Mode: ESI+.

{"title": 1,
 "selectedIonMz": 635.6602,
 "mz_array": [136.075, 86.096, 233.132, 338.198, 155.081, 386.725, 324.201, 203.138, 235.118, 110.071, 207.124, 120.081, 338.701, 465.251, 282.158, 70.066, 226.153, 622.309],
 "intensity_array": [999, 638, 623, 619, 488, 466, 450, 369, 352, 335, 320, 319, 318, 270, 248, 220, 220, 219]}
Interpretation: By mass alone: 120.081 C8H10N+, 86.096 C5H12N+, 70.066 C4H8N+. Formula: undetermined. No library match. Retention time: 3.9 min.

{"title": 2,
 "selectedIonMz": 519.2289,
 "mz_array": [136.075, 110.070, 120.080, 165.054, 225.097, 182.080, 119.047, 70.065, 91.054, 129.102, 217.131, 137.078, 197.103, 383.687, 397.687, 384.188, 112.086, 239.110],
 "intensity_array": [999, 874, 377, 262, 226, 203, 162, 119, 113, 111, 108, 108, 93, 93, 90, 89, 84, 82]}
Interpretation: By mass alone: 91.054 C7H7+, 70.065 C4H8N+. Formula: undetermined. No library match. Retention time: 3.6 min.

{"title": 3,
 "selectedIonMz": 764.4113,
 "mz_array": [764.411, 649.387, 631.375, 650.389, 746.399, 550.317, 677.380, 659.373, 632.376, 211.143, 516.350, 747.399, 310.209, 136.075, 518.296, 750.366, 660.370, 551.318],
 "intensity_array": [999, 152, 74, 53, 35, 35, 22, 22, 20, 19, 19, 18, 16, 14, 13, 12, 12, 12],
 "annotation": ["precursor", "", "", "", "C34H57N7NaO10+ loss of H2O", "", "", "", "", "", "", "", "", "C8H10NO+", "", "", "", ""]}
Interpretation: Ion C34H59N7NaO11+, likely [M+Na]+ of C34H59N7O11; structure open. Another ion of the same compound would help confirm this. Confidence 0.86. Retention time: 3.7 min.

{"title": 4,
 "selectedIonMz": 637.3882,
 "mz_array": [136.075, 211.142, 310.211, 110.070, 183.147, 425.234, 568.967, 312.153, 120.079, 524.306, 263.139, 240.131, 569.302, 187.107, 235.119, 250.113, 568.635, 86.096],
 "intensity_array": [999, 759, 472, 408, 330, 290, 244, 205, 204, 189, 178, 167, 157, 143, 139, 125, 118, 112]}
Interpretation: By mass alone: 86.096 C5H12N+. Formula: undetermined. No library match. Retention time: 3.7 min.

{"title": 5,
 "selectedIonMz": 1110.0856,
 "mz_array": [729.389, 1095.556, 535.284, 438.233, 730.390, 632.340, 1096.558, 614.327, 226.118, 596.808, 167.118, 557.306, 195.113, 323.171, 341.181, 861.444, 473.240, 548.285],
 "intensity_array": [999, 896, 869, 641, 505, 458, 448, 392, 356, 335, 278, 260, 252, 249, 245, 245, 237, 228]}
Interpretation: Formula: undetermined. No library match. Retention time: 4.4 min.

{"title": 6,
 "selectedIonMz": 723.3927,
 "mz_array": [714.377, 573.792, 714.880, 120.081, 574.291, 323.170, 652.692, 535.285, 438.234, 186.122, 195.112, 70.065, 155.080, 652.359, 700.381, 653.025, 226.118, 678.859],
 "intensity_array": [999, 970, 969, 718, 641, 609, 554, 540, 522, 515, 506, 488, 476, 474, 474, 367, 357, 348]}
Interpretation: By mass alone: 120.081 C8H10N+, 70.065 C4H8N+. Formula: undetermined. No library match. Retention time: 4.4 min.

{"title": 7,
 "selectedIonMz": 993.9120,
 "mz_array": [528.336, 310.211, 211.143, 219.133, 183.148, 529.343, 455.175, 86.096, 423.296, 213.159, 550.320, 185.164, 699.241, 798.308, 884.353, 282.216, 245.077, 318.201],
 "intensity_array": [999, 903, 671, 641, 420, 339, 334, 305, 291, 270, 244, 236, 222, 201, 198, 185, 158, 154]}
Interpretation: By mass alone: 86.096 C5H12N+. Formula: undetermined. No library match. Retention time: 4.0 min.

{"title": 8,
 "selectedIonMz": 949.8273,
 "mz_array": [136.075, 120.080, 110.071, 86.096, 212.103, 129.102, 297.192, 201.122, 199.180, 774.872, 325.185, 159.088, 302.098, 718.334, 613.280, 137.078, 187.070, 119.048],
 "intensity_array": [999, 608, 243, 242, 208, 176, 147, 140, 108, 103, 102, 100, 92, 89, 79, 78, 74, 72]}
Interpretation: By mass alone: 120.080 C8H10N+, 86.096 C5H12N+. Formula: undetermined. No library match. Retention time: 4.7 min.

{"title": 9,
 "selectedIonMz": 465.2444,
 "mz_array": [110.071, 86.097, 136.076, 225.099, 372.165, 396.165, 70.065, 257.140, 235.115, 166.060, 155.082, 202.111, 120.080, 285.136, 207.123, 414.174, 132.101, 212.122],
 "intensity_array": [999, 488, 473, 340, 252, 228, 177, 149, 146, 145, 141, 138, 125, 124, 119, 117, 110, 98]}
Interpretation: By mass alone: 86.097 C5H12N+, 70.065 C4H8N+. Formula: undetermined. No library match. Retention time: 4.0 min.

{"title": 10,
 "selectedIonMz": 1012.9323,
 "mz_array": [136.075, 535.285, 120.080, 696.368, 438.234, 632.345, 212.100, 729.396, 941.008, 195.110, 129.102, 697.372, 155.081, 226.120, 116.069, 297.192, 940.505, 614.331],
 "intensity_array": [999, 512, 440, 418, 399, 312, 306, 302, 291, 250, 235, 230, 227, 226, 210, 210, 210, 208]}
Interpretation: By mass alone: 116.069 C5H10NO2+. Formula: undetermined. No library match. Retention time: 4.6 min.

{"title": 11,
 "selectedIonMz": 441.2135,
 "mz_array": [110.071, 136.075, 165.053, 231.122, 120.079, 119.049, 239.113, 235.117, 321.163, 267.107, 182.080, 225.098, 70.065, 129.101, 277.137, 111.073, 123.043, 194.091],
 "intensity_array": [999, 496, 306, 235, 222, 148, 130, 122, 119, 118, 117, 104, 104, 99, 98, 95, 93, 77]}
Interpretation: By mass alone: 70.065 C4H8N+. Formula: undetermined. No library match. Retention time: 3.5 min.

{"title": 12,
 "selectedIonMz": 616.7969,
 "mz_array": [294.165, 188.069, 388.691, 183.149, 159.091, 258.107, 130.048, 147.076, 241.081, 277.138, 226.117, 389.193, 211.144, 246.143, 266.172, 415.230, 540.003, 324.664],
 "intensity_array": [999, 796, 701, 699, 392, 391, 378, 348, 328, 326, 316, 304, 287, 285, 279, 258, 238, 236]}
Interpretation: Formula: undetermined. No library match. Retention time: 3.3 min.

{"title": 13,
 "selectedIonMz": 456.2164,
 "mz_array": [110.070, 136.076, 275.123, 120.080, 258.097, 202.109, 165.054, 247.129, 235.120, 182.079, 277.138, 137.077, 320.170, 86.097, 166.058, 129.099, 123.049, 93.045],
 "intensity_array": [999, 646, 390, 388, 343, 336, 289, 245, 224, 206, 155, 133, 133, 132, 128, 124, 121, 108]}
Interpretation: By mass alone: 120.080 C8H10N+, 86.097 C5H12N+. Formula: undetermined. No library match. Retention time: 3.6 min.

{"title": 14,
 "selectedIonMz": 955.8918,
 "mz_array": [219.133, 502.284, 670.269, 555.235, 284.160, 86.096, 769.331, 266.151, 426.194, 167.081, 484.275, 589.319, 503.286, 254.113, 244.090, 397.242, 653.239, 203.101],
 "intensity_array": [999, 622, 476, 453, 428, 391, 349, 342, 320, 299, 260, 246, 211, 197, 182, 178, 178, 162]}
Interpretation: By mass alone: 86.096 C5H12N+. Formula: undetermined. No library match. Retention time: 3.5 min.

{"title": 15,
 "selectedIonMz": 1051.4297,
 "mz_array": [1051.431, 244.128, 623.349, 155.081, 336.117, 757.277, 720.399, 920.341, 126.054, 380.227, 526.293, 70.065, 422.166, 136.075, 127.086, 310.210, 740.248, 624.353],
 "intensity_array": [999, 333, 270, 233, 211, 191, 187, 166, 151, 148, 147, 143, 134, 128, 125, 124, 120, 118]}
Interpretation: By mass alone: 70.065 C4H8N+. Formula: undetermined. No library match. Retention time: 3.5 min.

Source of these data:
Sample origin: Homo sapiens
Instrument: maXis
Study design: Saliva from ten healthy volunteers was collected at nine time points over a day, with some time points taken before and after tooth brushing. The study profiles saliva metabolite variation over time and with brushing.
This injection: treatment: before tooth brushing; material: saliva; time: time point 7; extract: methanol
Project: SEED - Saliva Metabolomics
